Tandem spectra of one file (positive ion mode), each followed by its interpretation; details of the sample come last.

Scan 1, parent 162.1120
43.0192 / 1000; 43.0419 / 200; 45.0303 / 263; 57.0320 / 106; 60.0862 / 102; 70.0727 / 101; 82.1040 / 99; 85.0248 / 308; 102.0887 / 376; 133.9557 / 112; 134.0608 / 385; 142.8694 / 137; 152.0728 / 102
The ion is C7H16NO3+. Much of the strong signal is not assigned to this ion. Elutes at 5.3 min.

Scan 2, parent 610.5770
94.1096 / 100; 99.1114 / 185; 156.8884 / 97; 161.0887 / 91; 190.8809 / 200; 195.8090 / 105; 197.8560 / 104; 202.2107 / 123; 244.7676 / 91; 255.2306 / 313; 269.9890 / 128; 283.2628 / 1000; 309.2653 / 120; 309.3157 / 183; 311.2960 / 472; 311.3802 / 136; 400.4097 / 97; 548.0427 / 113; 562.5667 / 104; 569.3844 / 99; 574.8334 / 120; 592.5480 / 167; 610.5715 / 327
Best ion formula, uncertain: C38H76NO4+. Elutes at 5.3 min.

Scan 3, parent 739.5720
55.9891 / 47; 86.0982 / 56; 87.0469 / 129; 137.1258 / 148; 195.2068 / 40; 240.2480 / 101; 280.8873 / 41; 342.7873 / 39; 352.2867 / 57; 384.6852 / 47; 440.0742 / 40; 452.0479 / 40; 453.8603 / 88; 522.1602 / 38; 534.5203 / 42; 541.8894 / 40; 542.2128 / 60; 556.5126 / 334; 557.5170 / 130; 576.4816 / 69; 602.8511 / 55; 651.7188 / 44; 680.4929 / 1000 [C37H72NNaO6P+ (C3H9N lost)]; 681.5211 / 96 [C38H75NaO6P+ (C2H6N2 lost)]; 682.0830 / 44; 682.2934 / 50; 683.0279 / 101; 739.5674 / 614 [C40H81N2NaO6P+ precursor]
Likely the lipid SM 35:1;O2 (C40H81N2O6P, [M+Na]+). Elutes at 5.3 min.

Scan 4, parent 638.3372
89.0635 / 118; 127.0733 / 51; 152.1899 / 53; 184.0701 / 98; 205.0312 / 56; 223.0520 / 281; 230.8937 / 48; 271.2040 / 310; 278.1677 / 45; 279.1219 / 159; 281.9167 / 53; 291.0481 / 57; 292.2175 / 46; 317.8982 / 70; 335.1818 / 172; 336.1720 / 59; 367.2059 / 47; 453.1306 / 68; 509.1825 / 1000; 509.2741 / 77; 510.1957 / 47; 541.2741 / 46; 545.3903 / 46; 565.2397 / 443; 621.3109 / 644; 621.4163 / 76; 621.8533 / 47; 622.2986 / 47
Neutral losses: NH3 to 621.3109. Elutes at 5.4 min.

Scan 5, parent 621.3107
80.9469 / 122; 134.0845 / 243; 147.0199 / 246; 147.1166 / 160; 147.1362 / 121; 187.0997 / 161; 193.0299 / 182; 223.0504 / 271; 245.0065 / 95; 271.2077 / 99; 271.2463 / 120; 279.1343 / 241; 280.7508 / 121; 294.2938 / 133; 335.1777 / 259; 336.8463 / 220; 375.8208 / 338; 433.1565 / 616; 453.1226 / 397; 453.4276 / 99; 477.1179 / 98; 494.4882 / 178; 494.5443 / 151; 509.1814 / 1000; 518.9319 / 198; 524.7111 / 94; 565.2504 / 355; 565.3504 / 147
Neutral losses: C4H8 to 565.2504. Low-mass fragments fit 147.1362 C8H19O2+, 147.1166 C11H15+. Elutes at 5.4 min.

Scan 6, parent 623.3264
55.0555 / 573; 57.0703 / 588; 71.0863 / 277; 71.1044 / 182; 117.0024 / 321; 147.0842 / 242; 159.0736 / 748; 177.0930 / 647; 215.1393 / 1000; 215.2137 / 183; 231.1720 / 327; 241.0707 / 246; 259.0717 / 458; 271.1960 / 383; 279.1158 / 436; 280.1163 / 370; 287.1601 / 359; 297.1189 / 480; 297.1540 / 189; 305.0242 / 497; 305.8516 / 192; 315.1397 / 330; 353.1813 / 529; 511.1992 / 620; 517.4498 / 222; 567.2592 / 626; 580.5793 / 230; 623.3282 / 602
Neutral losses: C4H8 to 567.2592. Low-mass fragments fit 71.0863 C5H11+, 57.0703 C4H9+. Elutes at 5.4 min.

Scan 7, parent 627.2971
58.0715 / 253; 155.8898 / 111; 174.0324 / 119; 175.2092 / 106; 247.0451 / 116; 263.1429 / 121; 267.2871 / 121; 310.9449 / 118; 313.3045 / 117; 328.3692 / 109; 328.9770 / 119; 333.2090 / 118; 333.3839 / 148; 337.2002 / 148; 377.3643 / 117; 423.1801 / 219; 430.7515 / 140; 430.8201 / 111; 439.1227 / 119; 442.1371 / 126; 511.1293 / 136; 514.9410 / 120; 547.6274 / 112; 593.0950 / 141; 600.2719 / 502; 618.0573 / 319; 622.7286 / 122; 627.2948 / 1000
The ion is C33H50NaO6P2+. Another ion of the same compound would help confirm this. Elutes at 5.4 min.

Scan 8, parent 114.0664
43.0303 / 103; 44.0497 / 1000 [C2H6N+ (C2H2N2O lost)]; 44.0854 / 60; 59.1973 / 39; 68.3571 / 38; 72.3893 / 135; 79.5375 / 37; 84.3419 / 36; 93.2815 / 38; 105.1944 / 69
[M+H]+ of C4H7N3O; probably Creatinine, CN1CC(=O)NC1=N or a near isomer. Elutes at 5.7 min.
Possible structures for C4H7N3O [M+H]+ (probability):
Creatinine, CN1CC(=O)NC1=N: 0.35
other: 0.65

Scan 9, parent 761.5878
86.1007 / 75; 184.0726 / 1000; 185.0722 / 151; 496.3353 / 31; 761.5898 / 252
Best ion formula, uncertain: C42H83NO8P+. The selected precursor is its M+1 isotope peak. Elutes at 5.8 min.

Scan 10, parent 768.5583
71.0841 / 68 [C5H11+]; 133.1029 / 46; 143.0811 / 50; 341.3035 / 212 [C21H41O3+]; 579.5355 / 267; 580.5437 / 35; 627.5346 / 1000 [C41H71O4+]; 628.5320 / 78; 743.1638 / 32
A weak lead: PE 38:4, C43H78NO8P, [M+H]+. Elutes at 5.9 min.

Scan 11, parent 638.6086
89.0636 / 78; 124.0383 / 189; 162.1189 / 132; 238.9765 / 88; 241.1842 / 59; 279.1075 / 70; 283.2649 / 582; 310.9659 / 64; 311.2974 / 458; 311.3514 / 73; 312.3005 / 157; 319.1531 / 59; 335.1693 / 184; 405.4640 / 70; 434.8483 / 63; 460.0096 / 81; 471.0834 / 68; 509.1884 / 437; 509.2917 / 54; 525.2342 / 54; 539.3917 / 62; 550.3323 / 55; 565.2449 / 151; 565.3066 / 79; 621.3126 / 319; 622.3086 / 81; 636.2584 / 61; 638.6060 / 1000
Best ion formula, uncertain: C40H80NO4+. A better scan would help confirm this. Elutes at 5.9 min.

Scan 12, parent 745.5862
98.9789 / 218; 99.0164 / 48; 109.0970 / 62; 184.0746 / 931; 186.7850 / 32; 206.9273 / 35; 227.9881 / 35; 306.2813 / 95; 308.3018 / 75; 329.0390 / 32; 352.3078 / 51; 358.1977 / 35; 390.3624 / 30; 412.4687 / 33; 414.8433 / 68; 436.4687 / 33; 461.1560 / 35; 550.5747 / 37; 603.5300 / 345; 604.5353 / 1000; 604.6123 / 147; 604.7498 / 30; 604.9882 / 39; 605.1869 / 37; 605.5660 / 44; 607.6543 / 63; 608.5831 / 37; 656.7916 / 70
Best ion formula, uncertain: C41H82N2O7P+. Elutes at 5.9 min.

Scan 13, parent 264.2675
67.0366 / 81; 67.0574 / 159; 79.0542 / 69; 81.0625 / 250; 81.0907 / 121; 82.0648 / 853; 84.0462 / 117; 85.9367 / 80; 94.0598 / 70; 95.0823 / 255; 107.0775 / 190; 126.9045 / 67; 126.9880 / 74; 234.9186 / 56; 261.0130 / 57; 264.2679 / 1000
Best ion formula, uncertain: C18H34N+. Elutes at 6.1 min.

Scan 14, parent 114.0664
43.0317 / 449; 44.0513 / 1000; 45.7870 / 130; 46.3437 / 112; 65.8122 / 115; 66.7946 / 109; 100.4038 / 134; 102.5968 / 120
Best ion formula, uncertain: C4H8N3O+. A better scan would help confirm this. Much of the strong signal is not assigned to this ion. Elutes at 6.1 min.

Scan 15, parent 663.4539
439.2109 / 47; 495.2687 / 640; 496.2623 / 56; 551.3291 / 1000 [C34H48O4P+]; 552.3320 / 62; 607.3904 / 762 [C38H56O4P+ (C4H8 lost)]; 608.4212 / 41; 663.4474 / 158 [C42H64O4P+ precursor]
Likely Tris(2,4-di-tert-butylphenyl)phosphate, CC(C)(C)c1ccc(OP(=O)(Oc2ccc(C(C)(C)C)cc2C(C)(C)C)Oc2ccc(C(C)(C)C)cc2C(C)(C)C)c(C(C)(C)C)c1 (C42H63O4P, [M+H]+). Elutes at 6.2 min.
Possible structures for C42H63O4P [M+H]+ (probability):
Tris(2,4-di-tert-butylphenyl)phosphate, CC(C)(C)c1ccc(OP(=O)(Oc2ccc(C(C)(C)C)cc2C(C)(C)C)Oc2ccc(C(C)(C)C)cc2C(C)(C)C)c(C(C)(C)C)c1: 0.79
other: 0.21

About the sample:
Preparation in this study: Urine frozen at -80 C; analysed by Q-TOF LC-MS/MS in positive mode; pooled group samples injected at two volumes.
Run type: pooled QC
Method: Q-TOF LC-MS/MS positive mode
Project: Metabolomics Workbench ST000329 - GNPS - Minimal change disease and focal segmental sclerosis in urine
Repository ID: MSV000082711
